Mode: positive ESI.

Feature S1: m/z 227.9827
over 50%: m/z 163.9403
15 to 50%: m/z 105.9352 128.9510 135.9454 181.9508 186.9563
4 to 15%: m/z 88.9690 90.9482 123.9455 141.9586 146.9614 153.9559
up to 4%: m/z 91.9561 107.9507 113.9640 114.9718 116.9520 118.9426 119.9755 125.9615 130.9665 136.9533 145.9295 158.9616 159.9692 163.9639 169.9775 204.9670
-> Reads as inorganic or metal-containing ion. RT 4.0 min.

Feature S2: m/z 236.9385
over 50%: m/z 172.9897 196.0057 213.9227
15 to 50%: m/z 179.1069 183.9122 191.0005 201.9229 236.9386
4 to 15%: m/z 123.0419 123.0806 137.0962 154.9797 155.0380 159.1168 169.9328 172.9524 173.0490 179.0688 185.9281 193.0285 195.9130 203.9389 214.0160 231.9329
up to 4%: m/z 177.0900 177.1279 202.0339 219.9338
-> Probably not a sample metabolite as such: iron adduct ion, FeC4H7NO5S+. RT 4.1 min.

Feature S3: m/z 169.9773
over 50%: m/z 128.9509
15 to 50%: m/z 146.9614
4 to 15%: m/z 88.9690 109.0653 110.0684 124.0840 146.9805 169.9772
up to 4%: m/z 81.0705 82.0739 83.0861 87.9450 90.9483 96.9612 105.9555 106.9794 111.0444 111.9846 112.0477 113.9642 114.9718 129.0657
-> Reads as inorganic or metal-containing ion. RT 4.1 min.

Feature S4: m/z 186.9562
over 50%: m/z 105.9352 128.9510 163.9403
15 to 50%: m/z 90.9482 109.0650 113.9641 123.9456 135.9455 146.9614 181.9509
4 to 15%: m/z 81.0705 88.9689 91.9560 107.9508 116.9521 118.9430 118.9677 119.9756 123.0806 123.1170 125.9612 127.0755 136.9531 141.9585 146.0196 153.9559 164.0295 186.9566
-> Reads as inorganic or metal-containing ion. RT 4.1 min.

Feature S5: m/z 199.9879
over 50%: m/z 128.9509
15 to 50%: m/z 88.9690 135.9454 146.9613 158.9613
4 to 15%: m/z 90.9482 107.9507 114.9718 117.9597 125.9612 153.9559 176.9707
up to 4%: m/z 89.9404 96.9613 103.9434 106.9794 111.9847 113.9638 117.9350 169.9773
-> Reads as inorganic or metal-containing ion. RT 4.1 min.

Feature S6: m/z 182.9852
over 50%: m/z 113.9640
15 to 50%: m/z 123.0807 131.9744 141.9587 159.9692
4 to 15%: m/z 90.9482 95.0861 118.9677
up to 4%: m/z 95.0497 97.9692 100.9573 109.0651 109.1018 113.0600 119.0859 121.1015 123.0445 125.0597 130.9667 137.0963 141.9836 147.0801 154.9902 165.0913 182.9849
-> Reads as inorganic or metal-containing ion. A better scan would help confirm this. RT 4.2 min.

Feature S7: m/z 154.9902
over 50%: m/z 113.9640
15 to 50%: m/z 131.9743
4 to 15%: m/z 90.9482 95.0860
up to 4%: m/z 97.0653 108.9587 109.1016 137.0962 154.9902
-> Probably not a sample metabolite as such: iron adduct ion, FeC4H7N2O+. RT 4.2 min.

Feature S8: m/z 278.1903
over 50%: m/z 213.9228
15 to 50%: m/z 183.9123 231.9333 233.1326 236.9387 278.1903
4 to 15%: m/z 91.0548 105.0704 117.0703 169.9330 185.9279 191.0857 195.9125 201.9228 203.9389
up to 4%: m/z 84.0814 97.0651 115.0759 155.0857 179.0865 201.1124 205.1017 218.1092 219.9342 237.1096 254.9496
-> The ion is C20H24N+. Some main peaks are unassigned, so the spectrum may be mixed. RT 4.4 min.

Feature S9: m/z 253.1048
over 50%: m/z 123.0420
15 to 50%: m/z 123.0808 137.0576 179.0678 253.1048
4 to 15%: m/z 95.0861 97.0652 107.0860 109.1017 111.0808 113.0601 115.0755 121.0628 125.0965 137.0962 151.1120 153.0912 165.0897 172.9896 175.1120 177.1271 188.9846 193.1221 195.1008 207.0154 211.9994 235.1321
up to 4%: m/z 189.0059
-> Ion formula probably C11H18NaO5+. RT 4.5 min.
Peak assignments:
95.0861 C7H11+
97.0652 C6H9O+
107.0860 C8H11+
109.1017 C8H13+
111.0808 C7H11O+
113.0601 C6H9O2+
115.0755 C6H11O2+
121.0628 C6H10NaO+
125.0965 C8H13O+
137.0576 C6H10NaO2+
137.0962 C9H13O+
151.1120 C10H15O+
153.0912 C9H13O2+
165.0897 C8H14NaO2+
179.0678 C8H12NaO3+
195.1008 C9H16NaO3+
253.1048 C11H18NaO5+ precursor

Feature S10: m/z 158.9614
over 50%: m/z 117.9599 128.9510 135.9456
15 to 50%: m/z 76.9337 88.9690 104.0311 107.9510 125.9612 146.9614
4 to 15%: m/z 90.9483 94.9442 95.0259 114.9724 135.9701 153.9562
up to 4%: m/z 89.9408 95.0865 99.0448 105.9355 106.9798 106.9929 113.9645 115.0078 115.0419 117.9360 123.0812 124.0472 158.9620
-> Reads as inorganic or metal-containing ion. RT 4.6 min.

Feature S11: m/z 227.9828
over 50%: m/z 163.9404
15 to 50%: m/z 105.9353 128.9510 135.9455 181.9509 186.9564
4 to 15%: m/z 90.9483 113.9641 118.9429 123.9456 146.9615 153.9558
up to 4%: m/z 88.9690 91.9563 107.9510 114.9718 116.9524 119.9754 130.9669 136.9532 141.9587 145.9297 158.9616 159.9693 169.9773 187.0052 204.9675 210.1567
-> Reads as inorganic or metal-containing ion. RT 4.6 min.

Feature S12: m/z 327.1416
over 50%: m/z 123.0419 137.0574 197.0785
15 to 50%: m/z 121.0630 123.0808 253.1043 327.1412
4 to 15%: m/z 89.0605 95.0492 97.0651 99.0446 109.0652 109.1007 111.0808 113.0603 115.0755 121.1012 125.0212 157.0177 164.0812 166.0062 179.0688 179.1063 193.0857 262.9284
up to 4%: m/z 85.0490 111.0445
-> Ion C14H24NaO7+, likely [M+Na]+ of C14H24O7; structure open. RT 4.7 min.
Peak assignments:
89.0605 C4H9O2+
95.0492 C6H7O+
97.0651 C6H9O+
99.0446 C5H7O2+
109.0652 C7H9O+
109.1007 C8H13+
111.0808 C7H11O+
113.0603 C6H9O2+
115.0755 C6H11O2+
121.0630 C6H10NaO+
121.1012 C9H13+
125.0212 C4H6NaO3+
137.0574 C6H10NaO2+
179.0688 C8H12NaO3+
179.1063 C11H15O2+
193.0857 C11H13O3+
197.0785 C8H14NaO4+
327.1412 C14H24NaO7+ precursor

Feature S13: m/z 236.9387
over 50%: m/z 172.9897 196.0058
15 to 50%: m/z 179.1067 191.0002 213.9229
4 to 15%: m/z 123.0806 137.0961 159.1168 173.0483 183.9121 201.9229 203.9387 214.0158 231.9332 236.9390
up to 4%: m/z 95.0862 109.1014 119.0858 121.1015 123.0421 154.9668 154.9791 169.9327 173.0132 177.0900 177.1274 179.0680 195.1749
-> Probably not a sample metabolite as such: iron adduct ion, FeC4H7NO5S+. RT 4.8 min.

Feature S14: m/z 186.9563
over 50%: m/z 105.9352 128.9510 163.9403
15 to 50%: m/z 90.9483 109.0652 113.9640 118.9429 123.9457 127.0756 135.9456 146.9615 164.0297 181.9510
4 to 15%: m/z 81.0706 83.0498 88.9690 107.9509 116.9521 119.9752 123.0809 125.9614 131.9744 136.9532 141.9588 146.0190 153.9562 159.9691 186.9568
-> Reads as inorganic or metal-containing ion. RT 4.8 min.

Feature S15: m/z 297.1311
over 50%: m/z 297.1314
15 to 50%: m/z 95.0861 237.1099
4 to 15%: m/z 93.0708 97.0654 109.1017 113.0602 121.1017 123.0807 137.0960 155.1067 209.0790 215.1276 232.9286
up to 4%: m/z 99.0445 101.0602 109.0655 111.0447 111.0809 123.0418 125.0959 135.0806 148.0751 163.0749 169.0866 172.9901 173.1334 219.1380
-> Ion formula probably C13H22NaO6+. RT 4.9 min.
Structure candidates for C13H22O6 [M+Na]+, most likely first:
COC1C(C)C(COC(C)=O)OC(OC(C)=O)C1C: 14%
4,7-diacetyloxyheptyl acetate, CC(=O)OCCCC(CCCOC(C)=O)OC(C)=O: 8%
COC1OC(COC(C)=O)C(C)C(C)C1OC(C)=O: 5%
not listed: 73%
Peak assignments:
93.0708 C7H9+
95.0861 C7H11+
97.0654 C6H9O+
99.0445 C5H7O2+
101.0602 C5H9O2+
109.0655 C7H9O+
109.1017 C8H13+
111.0447 C6H7O2+
111.0809 C7H11O+
113.0602 C6H9O2+
121.1017 C9H13+
125.0959 C8H13O+
135.0806 C9H11O+
137.0960 C9H13O+
155.1067 C9H15O2+
169.0866 C9H13O3+
209.0790 C9H14NaO4+
215.1276 C11H19O4+
237.1099 C11H18NaO4+
297.1314 C13H22NaO6+ precursor

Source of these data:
Acquired on: Q Exactive
This injection: run type: blank; method: C18 reverse phase, ESI positive, Q Exactive, microflow
Study: 09182020 Mouse diet study microflow
